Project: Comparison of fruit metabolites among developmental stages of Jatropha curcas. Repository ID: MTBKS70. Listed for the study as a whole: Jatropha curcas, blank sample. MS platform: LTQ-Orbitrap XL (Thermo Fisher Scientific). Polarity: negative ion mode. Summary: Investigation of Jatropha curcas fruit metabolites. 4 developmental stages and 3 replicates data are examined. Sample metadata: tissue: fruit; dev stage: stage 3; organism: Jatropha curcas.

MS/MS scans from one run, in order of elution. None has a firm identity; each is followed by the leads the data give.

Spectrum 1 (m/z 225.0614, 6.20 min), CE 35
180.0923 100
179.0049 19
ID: Ion formula probably C7H13O8-. This ion alone may not settle the call. Some main peaks are unassigned, so the spectrum may be mixed.

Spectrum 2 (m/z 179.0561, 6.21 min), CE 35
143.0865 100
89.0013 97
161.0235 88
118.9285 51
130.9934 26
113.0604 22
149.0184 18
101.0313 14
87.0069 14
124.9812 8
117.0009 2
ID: Ion formula probably C6H11O6-. This ion alone may not settle the call. Some main peaks are unassigned, so the spectrum may be mixed.

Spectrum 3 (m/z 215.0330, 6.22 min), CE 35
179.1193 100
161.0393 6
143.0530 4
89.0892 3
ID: Ion formula probably C6H12ClO6-. This scan alone may not settle the call. Some main peaks are unassigned, so the spectrum may be mixed.

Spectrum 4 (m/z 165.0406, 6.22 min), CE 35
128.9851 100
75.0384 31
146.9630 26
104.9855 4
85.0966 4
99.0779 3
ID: Ion formula probably C5H9O6-. This scan alone may not settle the call. Some main peaks are unassigned, so the spectrum may be mixed.

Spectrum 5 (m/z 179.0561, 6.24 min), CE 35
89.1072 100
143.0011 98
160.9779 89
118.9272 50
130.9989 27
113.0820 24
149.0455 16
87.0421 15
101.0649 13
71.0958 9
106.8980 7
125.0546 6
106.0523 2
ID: Ion formula probably C6H11O6-. This ion alone may not settle the call. Some main peaks are unassigned, so the spectrum may be mixed.

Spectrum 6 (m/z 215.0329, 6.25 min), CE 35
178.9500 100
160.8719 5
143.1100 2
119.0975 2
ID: Ion formula probably C6H12ClO6-. This scan alone may not settle the call. Some main peaks are unassigned, so the spectrum may be mixed.

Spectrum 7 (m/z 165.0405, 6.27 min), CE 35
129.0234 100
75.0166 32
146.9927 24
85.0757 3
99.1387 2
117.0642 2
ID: Ion formula probably C5H9O6-. This scan alone may not settle the call. Some main peaks are unassigned, so the spectrum may be mixed.

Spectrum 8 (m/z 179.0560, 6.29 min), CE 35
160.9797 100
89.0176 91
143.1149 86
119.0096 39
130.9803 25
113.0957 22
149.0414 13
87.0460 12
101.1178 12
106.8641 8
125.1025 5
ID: Ion formula probably C6H11O6-. This ion alone may not settle the call. Some main peaks are unassigned, so the spectrum may be mixed.

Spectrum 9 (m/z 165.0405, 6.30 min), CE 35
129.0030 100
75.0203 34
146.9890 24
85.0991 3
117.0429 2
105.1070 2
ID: Composition C5H9O6-; not identified further. This scan alone may not settle the call. Some main peaks are unassigned, so the spectrum may be mixed.

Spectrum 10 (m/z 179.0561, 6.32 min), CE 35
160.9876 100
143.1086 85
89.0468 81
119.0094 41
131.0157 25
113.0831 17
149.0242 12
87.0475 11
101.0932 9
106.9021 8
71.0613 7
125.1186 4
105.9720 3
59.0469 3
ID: Ion formula probably C6H11O6-. This ion alone may not settle the call. Some main peaks are unassigned, so the spectrum may be mixed.

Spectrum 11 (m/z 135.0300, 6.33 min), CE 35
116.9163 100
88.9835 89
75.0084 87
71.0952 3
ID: Composition C4H7O5-; not identified further. Some main peaks are unassigned, so the spectrum may be mixed.

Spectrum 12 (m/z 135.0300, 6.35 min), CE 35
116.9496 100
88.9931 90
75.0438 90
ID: Ion formula probably C4H7O5-. Some main peaks are unassigned, so the spectrum may be mixed.

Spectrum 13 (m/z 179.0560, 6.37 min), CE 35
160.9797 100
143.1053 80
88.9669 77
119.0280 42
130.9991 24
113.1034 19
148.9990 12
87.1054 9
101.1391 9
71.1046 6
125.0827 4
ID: Ion formula probably C6H11O6-. This ion alone may not settle the call. Some main peaks are unassigned, so the spectrum may be mixed.

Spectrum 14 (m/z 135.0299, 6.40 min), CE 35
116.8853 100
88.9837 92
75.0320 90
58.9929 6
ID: Composition C4H7O5-; not identified further. This scan alone may not settle the call. Some main peaks are unassigned, so the spectrum may be mixed.

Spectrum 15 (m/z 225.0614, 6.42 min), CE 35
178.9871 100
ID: Ion formula probably C7H13O8-. This scan alone may not settle the call. Some main peaks are unassigned, so the spectrum may be mixed.

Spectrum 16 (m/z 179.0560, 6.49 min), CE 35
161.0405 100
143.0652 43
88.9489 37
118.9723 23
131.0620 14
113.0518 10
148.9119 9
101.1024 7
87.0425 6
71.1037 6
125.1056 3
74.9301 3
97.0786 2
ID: Ion formula probably C6H11O6-. This ion alone may not settle the call. Some main peaks are unassigned, so the spectrum may be mixed.

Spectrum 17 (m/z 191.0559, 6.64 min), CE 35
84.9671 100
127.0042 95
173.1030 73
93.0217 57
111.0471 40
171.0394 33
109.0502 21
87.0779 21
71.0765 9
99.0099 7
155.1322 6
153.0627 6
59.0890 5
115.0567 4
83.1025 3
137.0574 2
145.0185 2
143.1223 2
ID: Ion formula probably C7H11O6-. This scan alone may not settle the call. Some main peaks are unassigned, so the spectrum may be mixed.

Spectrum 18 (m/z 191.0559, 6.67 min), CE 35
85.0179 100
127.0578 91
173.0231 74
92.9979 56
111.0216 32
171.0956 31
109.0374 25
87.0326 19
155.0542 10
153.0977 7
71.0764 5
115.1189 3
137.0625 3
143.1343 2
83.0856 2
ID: Ion formula probably C7H11O6-. This scan alone may not settle the call. Some main peaks are unassigned, so the spectrum may be mixed.

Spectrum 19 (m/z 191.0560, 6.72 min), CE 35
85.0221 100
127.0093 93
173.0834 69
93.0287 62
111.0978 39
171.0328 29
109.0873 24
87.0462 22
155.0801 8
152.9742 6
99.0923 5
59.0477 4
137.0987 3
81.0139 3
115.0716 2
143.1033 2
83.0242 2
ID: Ion formula probably C7H11O6-. This scan alone may not settle the call. Some main peaks are unassigned, so the spectrum may be mixed.

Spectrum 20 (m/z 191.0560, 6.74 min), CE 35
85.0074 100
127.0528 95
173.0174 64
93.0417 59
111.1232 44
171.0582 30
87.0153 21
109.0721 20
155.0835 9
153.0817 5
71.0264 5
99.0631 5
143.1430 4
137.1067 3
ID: Ion formula probably C7H11O6-. This scan alone may not settle the call. Some main peaks are unassigned, so the spectrum may be mixed.

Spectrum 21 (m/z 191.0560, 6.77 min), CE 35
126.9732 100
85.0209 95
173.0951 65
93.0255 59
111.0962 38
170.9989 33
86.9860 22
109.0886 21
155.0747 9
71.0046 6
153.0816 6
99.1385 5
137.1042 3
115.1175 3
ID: Ion formula probably C7H11O6-. This scan alone may not settle the call. Some main peaks are unassigned, so the spectrum may be mixed.

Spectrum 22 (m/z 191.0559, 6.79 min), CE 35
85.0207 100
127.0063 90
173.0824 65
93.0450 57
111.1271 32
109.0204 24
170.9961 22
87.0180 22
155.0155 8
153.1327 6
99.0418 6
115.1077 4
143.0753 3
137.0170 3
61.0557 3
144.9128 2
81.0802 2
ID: Ion formula probably C7H11O6-. This scan alone may not settle the call. Some main peaks are unassigned, so the spectrum may be mixed.

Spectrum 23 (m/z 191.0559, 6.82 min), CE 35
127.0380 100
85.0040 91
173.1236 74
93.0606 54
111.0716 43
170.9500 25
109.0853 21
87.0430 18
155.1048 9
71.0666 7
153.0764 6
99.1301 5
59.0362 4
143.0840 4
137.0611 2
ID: Ion formula probably C7H11O6-. This scan alone may not settle the call. Some main peaks are unassigned, so the spectrum may be mixed.

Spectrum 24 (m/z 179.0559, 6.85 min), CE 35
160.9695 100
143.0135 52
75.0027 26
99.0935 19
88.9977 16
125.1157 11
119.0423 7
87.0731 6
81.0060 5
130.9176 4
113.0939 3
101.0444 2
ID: Ion formula probably C6H11O6-. This scan alone may not settle the call. Some main peaks are unassigned, so the spectrum may be mixed.

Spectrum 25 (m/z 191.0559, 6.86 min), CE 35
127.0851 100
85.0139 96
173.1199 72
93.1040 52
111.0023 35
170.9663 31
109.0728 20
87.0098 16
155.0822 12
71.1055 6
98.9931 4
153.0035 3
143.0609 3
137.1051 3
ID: Ion formula probably C7H11O6-. This scan alone may not settle the call. Some main peaks are unassigned, so the spectrum may be mixed.
